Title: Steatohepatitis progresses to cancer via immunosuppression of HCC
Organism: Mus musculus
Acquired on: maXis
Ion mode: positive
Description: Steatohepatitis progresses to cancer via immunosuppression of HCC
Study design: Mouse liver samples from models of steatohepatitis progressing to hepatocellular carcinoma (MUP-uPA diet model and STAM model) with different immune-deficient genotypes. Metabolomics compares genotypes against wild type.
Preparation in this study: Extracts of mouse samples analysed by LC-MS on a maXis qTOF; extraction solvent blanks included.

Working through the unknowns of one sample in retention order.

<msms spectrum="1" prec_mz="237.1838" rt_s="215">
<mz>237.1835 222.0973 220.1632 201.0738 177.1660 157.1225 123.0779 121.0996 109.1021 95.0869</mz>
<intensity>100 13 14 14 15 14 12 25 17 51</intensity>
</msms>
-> By mass alone: 109.1021 C8H13+, 95.0869 C7H11+.

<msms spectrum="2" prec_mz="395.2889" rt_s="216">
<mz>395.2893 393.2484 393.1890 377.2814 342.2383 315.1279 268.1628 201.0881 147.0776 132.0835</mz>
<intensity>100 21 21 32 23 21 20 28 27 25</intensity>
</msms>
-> Best ion formula, uncertain: C22H39N2O4+. A better scan would help confirm this. Much of the strong signal is not assigned to this ion.

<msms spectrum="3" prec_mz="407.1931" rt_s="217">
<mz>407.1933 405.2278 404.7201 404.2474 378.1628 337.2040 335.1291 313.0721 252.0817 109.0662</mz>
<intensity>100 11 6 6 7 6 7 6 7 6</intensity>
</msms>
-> Best ion formula, uncertain: C22H28N2NaO4+. Another ion of the same compound would help confirm this.

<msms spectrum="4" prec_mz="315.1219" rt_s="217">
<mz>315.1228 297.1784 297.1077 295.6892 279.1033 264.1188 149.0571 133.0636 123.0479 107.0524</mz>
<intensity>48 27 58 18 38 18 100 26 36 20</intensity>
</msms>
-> Best ion formula, uncertain: C18H19O5+. Much of the strong signal is not assigned to this ion.

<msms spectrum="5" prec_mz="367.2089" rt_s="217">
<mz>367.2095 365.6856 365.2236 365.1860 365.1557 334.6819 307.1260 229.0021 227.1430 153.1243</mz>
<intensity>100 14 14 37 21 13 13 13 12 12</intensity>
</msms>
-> Best ion formula, uncertain: C20H31O6+. A better scan would help confirm this. Much of the strong signal is not assigned to this ion.

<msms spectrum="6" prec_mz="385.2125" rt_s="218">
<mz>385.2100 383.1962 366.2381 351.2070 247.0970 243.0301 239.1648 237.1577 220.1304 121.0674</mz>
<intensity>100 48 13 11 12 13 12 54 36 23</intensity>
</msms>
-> Best ion formula, uncertain: C22H29N2O4+. A better scan would help confirm this.

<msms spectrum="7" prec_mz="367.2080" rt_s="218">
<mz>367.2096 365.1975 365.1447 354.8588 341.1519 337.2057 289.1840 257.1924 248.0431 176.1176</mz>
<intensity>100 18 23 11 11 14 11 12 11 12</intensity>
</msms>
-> Best ion formula, uncertain: C20H31O6+. A better scan would help confirm this.

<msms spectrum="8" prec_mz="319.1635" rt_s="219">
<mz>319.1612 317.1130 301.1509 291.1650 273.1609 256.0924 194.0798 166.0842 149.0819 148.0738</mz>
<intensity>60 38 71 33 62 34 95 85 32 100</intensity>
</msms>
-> C17H23N2O4+; most likely C17H22N2O4 as [M+H]+. No structure assigned. A better scan would help confirm this.
Peak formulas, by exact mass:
319.1612: C17H23N2O4+ (precursor)
273.1609: C16H21N2O2+ loss of CH2O2
194.0798: C10H12NO3+
149.0819: C6H13O4+
148.0738: C9H10NO+
Ranked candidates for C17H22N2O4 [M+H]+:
17% CCc1c(Cc2[nH]c(C(=O)O)c(C)c2CC)[nH]c(C(=O)O)c1C
83% not listed

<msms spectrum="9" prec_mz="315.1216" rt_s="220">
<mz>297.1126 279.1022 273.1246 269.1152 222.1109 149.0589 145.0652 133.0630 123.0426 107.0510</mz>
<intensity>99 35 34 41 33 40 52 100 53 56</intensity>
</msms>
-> Precursor loses H2O to 297.1126, 2 H2O to 279.1022, CH2O2 to 269.1152.

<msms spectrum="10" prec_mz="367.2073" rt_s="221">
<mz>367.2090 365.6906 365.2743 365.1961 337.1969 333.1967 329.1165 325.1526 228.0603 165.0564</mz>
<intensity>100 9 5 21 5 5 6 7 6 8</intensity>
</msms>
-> Precursor loses CH2O to 337.1969.

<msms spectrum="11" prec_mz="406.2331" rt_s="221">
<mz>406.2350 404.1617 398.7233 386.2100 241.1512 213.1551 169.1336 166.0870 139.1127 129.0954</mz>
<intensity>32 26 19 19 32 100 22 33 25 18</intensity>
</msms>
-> Best ion formula, uncertain: C21H32N3O5+. A better scan would help confirm this.

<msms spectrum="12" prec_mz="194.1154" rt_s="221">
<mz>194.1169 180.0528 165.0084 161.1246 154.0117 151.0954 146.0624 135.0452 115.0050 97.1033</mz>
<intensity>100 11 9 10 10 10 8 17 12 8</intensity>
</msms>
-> Best ion formula, uncertain: C11H16NO2+. A better scan would help confirm this.

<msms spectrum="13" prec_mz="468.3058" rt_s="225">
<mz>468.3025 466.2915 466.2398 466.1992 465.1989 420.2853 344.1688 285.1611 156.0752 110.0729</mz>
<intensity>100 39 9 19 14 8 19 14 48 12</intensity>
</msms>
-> Best ion formula, uncertain: C24H42N3O6+. A better scan would help confirm this.

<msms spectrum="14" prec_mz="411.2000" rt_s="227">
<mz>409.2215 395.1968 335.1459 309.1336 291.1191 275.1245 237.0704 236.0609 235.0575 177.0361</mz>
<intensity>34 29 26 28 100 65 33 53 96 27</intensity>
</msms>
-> Not annotated.

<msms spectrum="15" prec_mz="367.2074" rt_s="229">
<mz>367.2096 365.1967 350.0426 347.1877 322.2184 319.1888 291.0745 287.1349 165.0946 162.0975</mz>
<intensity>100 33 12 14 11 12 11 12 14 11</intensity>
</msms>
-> Best ion formula, uncertain: C20H31O6+. A better scan would help confirm this. Much of the strong signal is not assigned to this ion.

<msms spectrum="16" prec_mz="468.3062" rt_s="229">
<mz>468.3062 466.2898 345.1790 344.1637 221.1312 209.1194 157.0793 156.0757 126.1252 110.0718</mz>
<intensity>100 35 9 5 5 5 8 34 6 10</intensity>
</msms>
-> Best ion formula, uncertain: C24H42N3O6+. A better scan would help confirm this.

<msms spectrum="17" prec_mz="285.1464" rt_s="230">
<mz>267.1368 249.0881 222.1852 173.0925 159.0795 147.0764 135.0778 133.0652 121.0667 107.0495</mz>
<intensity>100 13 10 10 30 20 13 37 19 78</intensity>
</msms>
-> Best ion formula, uncertain: C18H21O3+.
Peak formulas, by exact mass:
267.1368: C18H19O2+ loss of H2O
159.0795: C11H11O+
133.0652: C9H9O+
107.0495: C7H7O+
Ranked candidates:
26% Enterodiol, OCC(Cc1cccc(O)c1)C(CO)Cc1cccc(O)c1 as [M+H-H2O]+
4% Oc1cccc(CC2COCC2Cc2cccc(O)c2)c1 as [M+H]+
70% not listed

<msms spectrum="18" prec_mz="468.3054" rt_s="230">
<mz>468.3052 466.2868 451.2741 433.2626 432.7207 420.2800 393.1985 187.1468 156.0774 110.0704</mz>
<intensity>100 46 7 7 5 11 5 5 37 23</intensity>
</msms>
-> Best ion formula, uncertain: C24H42N3O6+. A better scan would help confirm this.

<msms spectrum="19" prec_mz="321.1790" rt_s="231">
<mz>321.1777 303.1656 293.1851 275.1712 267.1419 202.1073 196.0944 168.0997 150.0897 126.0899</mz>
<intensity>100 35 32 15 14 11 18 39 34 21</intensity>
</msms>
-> The ion is C17H25N2O4+. A better scan would help confirm this.

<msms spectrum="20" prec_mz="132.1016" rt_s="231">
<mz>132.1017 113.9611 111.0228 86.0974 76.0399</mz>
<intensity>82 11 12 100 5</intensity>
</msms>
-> Tentatively Leucine, CC(C)CC(N)C(=O)O or a related isomer (C6H13NO2, [M+H]+). Class: Carboxylic acids and derivatives.
Peak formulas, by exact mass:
132.1017: C6H14NO2+ (precursor)
86.0974: C5H12N+ loss of CH2O2
76.0399: C2H6NO2+ loss of C4H8
Ranked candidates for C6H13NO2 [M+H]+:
55% Leucine, CC(C)CC(N)C(=O)O
6% Isoleucine, CCC(C)C(N)C(=O)O
39% not listed

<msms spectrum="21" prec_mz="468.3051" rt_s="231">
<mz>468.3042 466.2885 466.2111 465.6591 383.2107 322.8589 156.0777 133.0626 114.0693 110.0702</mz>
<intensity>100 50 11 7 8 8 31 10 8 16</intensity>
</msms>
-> Best ion formula, uncertain: C24H42N3O6+. A better scan would help confirm this.

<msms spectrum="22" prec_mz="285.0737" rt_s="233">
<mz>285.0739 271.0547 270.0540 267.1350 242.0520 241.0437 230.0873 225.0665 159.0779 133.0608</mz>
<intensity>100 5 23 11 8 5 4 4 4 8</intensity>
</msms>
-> Best ion formula, uncertain: C16H13O5+.

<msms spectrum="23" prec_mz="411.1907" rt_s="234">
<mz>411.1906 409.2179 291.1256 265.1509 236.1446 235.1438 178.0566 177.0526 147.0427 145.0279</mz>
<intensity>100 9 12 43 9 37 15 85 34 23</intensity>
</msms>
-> [M+H]+ of C23H26N2O5; best candidate, uncertain: COc1cc(C=CC(=O)NCCCCNC(=O)C=Cc2ccc(O)cc2)ccc1O. A better scan would help confirm this.
Peak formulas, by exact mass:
411.1906: C23H27N2O5+ (precursor)
235.1438: C13H19N2O2+
177.0526: C10H9O3+
147.0427: C9H7O2+
145.0279: C9H5O2+
Ranked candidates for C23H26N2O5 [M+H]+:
67% COc1cc(C=CC(=O)NCCCCNC(=O)C=Cc2ccc(O)cc2)ccc1O
7% Coumaroyl feruloylputrescine, COc1cc(C=CC(=O)N(CCCCN)C(=O)C=Cc2ccc(O)cc2)ccc1O
26% not listed

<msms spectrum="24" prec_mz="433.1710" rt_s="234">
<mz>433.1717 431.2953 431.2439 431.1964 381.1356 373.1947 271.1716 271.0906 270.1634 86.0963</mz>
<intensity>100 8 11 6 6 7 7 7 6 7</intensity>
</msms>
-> The ion is C23H26N2NaO5+. Another ion of the same compound would help confirm this.

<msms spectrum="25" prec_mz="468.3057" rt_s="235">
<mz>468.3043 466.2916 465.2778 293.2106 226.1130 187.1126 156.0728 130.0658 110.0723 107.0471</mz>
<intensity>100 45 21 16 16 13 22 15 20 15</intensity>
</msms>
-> Best ion formula, uncertain: C24H42N3O6+. A better scan would help confirm this.

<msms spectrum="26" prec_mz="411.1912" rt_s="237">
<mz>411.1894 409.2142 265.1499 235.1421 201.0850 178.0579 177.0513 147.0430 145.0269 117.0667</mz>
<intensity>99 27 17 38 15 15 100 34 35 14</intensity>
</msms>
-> Best ion formula, uncertain: C23H27N2O5+. Class: Cinnamic acids and derivatives.
Peak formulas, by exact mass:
411.1894: C23H27N2O5+ (precursor)
235.1421: C13H19N2O2+
201.0850: C8H13N2O4+
177.0513: C5H9N2O5+
147.0430: C9H7O2+
145.0269: C9H5O2+
117.0667: C4H9N2O2+
Ranked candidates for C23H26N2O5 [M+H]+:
38% COc1cc(C=CC(=O)NCCCCNC(=O)C=Cc2ccc(O)cc2)ccc1O
62% not listed

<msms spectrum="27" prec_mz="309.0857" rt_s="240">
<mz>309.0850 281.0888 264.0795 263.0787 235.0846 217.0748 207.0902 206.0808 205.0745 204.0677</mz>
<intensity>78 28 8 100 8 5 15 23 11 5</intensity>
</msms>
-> [M+H]+ of C17H12N2O4, probably Flazin, O=C(O)c1cc2c([nH]c3ccccc32)c(-c2ccc(CO)o2)n1. Class: Harmala alkaloids.
Peak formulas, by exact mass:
309.0850: C17H13N2O4+ (precursor)
281.0888: C16H13N2O3+ loss of CO
263.0787: C16H11N2O2+ loss of CH2O2
235.0846: C15H11N2O+ loss of C2H2O3
217.0748: C15H9N2+ loss of C2H4O4
207.0902: C14H11N2+
205.0745: C14H9N2+
Ranked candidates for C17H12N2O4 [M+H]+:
79% Flazin, O=C(O)c1cc2c([nH]c3ccccc32)c(-c2ccc(CO)o2)n1
21% not listed

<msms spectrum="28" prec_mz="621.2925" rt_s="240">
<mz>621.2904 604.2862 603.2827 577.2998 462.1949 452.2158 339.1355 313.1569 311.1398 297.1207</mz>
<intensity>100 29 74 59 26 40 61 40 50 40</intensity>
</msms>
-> C33H41N4O8+; most likely C33H40N4O8 as [M+H]+. No structure assigned. A better scan would help confirm this.
Peak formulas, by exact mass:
621.2904: C33H41N4O8+ (precursor)
603.2827: C33H39N4O7+ loss of H2O
577.2998: C32H41N4O6+ loss of CO2
452.2158: C25H30N3O5+

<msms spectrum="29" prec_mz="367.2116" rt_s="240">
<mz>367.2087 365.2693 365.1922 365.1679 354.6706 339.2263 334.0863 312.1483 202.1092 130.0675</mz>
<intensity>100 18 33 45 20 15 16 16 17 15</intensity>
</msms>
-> Best ion formula, uncertain: C20H31O6+. A better scan would help confirm this. Much of the strong signal is not assigned to this ion.

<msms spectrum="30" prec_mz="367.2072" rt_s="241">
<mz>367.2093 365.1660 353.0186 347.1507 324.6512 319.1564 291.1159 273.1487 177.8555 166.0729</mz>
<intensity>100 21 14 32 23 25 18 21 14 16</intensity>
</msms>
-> Best ion formula, uncertain: C20H31O6+. A better scan would help confirm this. Much of the strong signal is not assigned to this ion.

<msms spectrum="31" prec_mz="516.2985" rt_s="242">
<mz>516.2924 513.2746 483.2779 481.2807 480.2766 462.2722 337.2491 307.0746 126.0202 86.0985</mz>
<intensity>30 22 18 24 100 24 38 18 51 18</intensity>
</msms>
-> Tentatively taurohyocholic acid, CC(CCC(=O)NCCS(=O)(=O)O)C1CCC2C3C(O)C(O)C4CC(O)CCC4(C)C3CCC12C or a related isomer (C26H45NO7S, [M+H]+). Class: Steroids and steroid derivatives.
Peak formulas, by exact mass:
516.2924: C26H46NO7S+ (precursor)
480.2766: C26H42NO5S+ loss of 2 H2O
337.2491: C24H33O+
Ranked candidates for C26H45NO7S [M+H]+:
22% taurohyocholic acid, CC(CCC(=O)NCCS(=O)(=O)O)C1CCC2C3C(O)C(O)C4CC(O)CCC4(C)C3CCC12C
7% CC(CCC(=O)NCCS(=O)(=O)O)C1CCC2C3(O)CCC4CC(O)CCC4(C)C3CC(O)C12C
5% CC(CC(O)C(=O)NCCS(=O)(=O)O)C1CCC2C3C(O)CC4CC(O)CCC4(C)C3CCC12C
66% not listed

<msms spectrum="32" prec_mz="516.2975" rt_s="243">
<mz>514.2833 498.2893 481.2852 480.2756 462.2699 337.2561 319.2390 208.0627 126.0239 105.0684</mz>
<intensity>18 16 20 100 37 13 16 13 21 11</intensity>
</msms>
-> Best ion formula, uncertain: C26H46NO7S+. Class: Steroids and steroid derivatives.
Peak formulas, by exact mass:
498.2893: C26H44NO6S+ loss of H2O
480.2756: C26H42NO5S+ loss of 2 H2O
462.2699: C26H40NO4S+ loss of 3 H2O
319.2390: C24H31+
208.0627: C7H14NO4S+
105.0684: C8H9+
Ranked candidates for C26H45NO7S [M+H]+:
7% taurohyocholic acid, CC(CCC(=O)NCCS(=O)(=O)O)C1CCC2C3C(O)C(O)C4CC(O)CCC4(C)C3CCC12C
4% CC(CCC(=O)NCCS(=O)(=O)O)C1CCC2C3(O)CCC4CC(O)CCC4(C)C3CC(O)C12C
89% not listed

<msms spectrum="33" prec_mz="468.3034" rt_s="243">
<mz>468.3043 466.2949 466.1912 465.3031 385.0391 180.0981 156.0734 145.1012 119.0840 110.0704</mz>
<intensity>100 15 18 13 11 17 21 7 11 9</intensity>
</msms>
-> Best ion formula, uncertain: C24H42N3O6+. A better scan would help confirm this.

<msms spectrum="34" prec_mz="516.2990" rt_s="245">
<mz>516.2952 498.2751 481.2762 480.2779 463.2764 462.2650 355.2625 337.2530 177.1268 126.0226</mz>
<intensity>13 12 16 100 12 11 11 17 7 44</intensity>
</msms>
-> Tentatively taurohyocholic acid, CC(CCC(=O)NCCS(=O)(=O)O)C1CCC2C3C(O)C(O)C4CC(O)CCC4(C)C3CCC12C or a related isomer (C26H45NO7S, [M+H]+). Class: Steroids and steroid derivatives.
Peak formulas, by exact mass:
516.2952: C26H46NO7S+ (precursor)
480.2779: C26H42NO5S+ loss of 2 H2O
462.2650: C26H40NO4S+ loss of 3 H2O
177.1268: C12H17O+
126.0226: C2H8NO3S+
Ranked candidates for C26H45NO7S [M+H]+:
22% taurohyocholic acid, CC(CCC(=O)NCCS(=O)(=O)O)C1CCC2C3C(O)C(O)C4CC(O)CCC4(C)C3CCC12C
5% CC(CCC(=O)NCCS(=O)(=O)O)C1CCC2C3(O)CCC4CC(O)CCC4(C)C3CC(O)C12C
73% not listed
